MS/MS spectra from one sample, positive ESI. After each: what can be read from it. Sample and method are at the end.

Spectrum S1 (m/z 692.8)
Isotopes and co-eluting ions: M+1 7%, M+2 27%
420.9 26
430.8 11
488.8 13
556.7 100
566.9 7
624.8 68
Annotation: Reads as inorganic or metal-containing ion. tR 11.2 min. CE 35.

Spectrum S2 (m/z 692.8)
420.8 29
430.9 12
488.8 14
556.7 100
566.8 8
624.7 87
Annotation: Reads as inorganic or metal-containing ion. tR 11.3 min. CE 35.

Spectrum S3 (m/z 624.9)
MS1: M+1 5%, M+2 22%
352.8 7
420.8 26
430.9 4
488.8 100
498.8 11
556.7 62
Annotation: Reads as inorganic or metal-containing ion. tR 11.3 min. CE 35.

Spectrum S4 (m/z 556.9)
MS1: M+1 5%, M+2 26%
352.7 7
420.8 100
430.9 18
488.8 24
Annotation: Reads as inorganic or metal-containing ion. tR 11.3 min. CE 35.

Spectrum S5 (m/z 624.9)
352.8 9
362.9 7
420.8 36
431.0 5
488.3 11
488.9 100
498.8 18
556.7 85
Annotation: Reads as inorganic or metal-containing ion. tR 11.3 min. CE 35.

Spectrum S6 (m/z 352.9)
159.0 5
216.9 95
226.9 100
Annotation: Reads as inorganic or metal-containing ion. tR 11.3 min. CE 35.

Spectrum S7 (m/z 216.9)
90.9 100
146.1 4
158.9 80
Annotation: Reads as inorganic or metal-containing ion. tR 11.4 min. CE 35.

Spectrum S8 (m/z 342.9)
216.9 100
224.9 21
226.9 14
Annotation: Reads as inorganic or metal-containing ion. tR 11.4 min. CE 35.

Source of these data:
Listed for the study as a whole: food metagenome, blank sample
Acquired on: LTQ-FT (Thermo Fisher Scientific)
Run details: organism: food metagenome; food: Bread
Dataset: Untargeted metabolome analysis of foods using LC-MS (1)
